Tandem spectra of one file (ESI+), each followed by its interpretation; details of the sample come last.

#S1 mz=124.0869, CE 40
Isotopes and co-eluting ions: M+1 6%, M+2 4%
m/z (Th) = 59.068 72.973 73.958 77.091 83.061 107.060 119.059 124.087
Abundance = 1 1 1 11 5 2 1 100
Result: The ion is C6H10N3+. RT = 2.5 min

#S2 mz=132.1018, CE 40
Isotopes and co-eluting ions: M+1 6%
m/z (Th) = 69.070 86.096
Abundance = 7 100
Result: [M+H]+ of C6H13NO2; a weak lead is Isoleucine, CCC(C)C(N)C(=O)O or something close to it. Likely class: Carboxylic acids and derivatives. RT = 3.0 min.
Chance of each structure for C6H13NO2 [M+H]+: Isoleucine, CCC(C)C(N)C(=O)O, p=32%; Leucine, CC(C)CC(N)C(=O)O, p=9%; Norleucine, CCCCC(N)C(=O)O, p=3%; not listed, p=56%
Peak assignments: 69.070 C5H9+; 86.096 C5H12N+

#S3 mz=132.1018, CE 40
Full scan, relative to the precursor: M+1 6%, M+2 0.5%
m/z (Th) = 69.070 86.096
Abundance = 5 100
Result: [M+H]+ of C6H13NO2; a weak lead is Isoleucine, CCC(C)C(N)C(=O)O or something close to it. Likely class: Carboxylic acids and derivatives. RT = 3.2 min.
Chance of each structure for C6H13NO2 [M+H]+: Isoleucine, CCC(C)C(N)C(=O)O, p=32%; Leucine, CC(C)CC(N)C(=O)O, p=9%; Norleucine, CCCCC(N)C(=O)O, p=3%; not listed, p=56%
Peak assignments: 69.070 C5H9+; 86.096 C5H12N+

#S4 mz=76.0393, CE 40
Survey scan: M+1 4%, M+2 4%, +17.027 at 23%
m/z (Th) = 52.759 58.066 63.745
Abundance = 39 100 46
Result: The ion is C2H6NO2+. This scan alone may not settle the call. Much of the strong signal is not assigned to this ion. RT = 3.0 min

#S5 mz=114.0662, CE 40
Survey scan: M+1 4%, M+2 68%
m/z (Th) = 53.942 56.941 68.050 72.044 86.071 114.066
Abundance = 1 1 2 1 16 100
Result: C4H8N3O+; most likely C4H7N3O as [M+H]+. No structure assigned. RT = 2.9 min.
Chance of each structure for C4H7N3O [M+H]+: Creatinine, Cn1cc(O)nc1N, p=12%; not listed, p=88%
Peak assignments: 72.044 C3H6NO+; 86.071 C3H8N3+; 114.066 C4H8N3O+ precursor

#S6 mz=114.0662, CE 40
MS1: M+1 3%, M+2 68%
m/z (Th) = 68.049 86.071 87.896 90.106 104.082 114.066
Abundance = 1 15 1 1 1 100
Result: C4H8N3O+; most likely C4H7N3O as [M+H]+. No structure assigned. RT = 2.5 min.
Chance of each structure for C4H7N3O [M+H]+: Creatinine, Cn1cc(O)nc1N, p=12%; not listed, p=88%
Peak assignments: 86.071 C3H8N3+; 114.066 C4H8N3O+ precursor

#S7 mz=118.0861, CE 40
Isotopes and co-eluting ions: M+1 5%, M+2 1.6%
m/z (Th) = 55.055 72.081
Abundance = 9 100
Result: The ion is C5H12NO2+. Likely class: Carboxylic acids and derivatives. RT = 2.3 min.
Peak assignments: 55.055 C4H7+; 72.081 C4H10N+

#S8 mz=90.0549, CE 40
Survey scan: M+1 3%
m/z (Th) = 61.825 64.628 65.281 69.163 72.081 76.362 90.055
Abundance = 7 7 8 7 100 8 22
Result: The ion is C3H8NO2+. This scan alone may not settle the call. Much of the strong signal is not assigned to this ion. RT = 2.8 min

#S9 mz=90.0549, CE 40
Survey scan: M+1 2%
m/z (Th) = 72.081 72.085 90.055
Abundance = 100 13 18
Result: The ion is C3H8NO2+. This scan alone may not settle the call. Much of the strong signal is not assigned to this ion. RT = 2.6 min

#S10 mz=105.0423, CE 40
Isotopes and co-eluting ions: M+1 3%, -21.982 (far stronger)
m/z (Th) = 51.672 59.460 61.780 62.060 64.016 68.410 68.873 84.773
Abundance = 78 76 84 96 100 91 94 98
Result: The ion is C4H6N2Na+. This ion alone may not settle the call. Much of the strong signal is not assigned to this ion. RT = 3.1 min

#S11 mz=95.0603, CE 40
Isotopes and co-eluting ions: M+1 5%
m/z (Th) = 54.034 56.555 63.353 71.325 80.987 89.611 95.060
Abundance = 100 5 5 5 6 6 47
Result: The ion is C5H7N2+. This scan alone may not settle the call. RT = 2.5 min.
Peak assignments: 54.034 C3H4N+; 95.060 C5H7N2+ precursor

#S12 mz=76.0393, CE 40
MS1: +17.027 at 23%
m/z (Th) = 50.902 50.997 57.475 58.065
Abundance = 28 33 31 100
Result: Best ion formula, uncertain: C2H6NO2+. Much of the strong signal is not assigned to this ion. RT = 2.8 min

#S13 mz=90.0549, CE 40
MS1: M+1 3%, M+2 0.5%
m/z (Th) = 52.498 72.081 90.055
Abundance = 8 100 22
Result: The ion is C3H8NO2+. This scan alone may not settle the call. Much of the strong signal is not assigned to this ion. RT = 2.4 min

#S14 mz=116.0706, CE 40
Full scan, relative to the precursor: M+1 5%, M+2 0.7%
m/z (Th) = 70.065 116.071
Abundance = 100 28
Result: Tentatively Proline, O=C(O)C1CCCN1 (C5H9NO2, [M+H]+). Likely class: Carboxylic acids and derivatives. RT = 3.0 min.
Chance of each structure for C5H9NO2 [M+H]+: Proline, O=C(O)C1CCCN1, p=59%; not listed, p=41%
Peak assignments: 70.065 C4H8N+; 116.071 C5H10NO2+ precursor

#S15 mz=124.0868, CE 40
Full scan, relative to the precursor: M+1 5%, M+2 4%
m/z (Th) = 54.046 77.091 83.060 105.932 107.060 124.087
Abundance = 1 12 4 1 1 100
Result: The ion is C6H10N3+. RT = 2.9 min

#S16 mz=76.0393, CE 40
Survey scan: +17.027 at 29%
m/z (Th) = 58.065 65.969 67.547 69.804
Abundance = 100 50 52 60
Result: Best ion formula, uncertain: C2H6NO2+. This scan alone may not settle the call. Much of the strong signal is not assigned to this ion. RT = 2.4 min

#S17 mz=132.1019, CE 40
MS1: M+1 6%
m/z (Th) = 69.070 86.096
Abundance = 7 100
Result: C6H14NO2+; most likely C6H13NO2 as [M+H]+. No structure assigned. Likely class: Carboxylic acids and derivatives. RT = 2.5 min.
Chance of each structure for C6H13NO2 [M+H]+: Leucine, CC(C)CC(N)C(=O)O, p=34%; Isoleucine, CCC(C)C(N)C(=O)O, p=9%; Norleucine, CCCCC(N)C(=O)O, p=3%; not listed, p=54%
Peak assignments: 69.070 C5H9+; 86.096 C5H12N+

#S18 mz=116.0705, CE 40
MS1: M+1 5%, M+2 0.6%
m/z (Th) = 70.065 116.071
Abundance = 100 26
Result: Tentatively Proline, O=C(O)C1CCCN1 (C5H9NO2, [M+H]+). Likely class: Carboxylic acids and derivatives. RT = 2.6 min.
Chance of each structure for C5H9NO2 [M+H]+: Proline, O=C(O)C1CCCN1, p=59%; not listed, p=41%
Peak assignments: 70.065 C4H8N+; 116.071 C5H10NO2+ precursor

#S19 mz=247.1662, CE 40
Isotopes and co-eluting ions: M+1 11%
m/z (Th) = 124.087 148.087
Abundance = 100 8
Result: Best ion formula, uncertain: C12H19N6+. RT = 3.1 min.
Peak assignments: 124.087 C6H10N3+; 148.087 C8H10N3+

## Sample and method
Sample origin: Mus musculus
Acquired on: Thermo Q Exactive Orbitrap
Sample metadata: treatment: arginase inhibitor CB-1158; material: tumor interstitial fluid (pancreatic ductal adenocarcinoma); dose: 100 mg/kg; time: 2 hours after treatment; chromatography: HILIC; XBridge Amide (100 x 4.6mm,3.5um)
Project: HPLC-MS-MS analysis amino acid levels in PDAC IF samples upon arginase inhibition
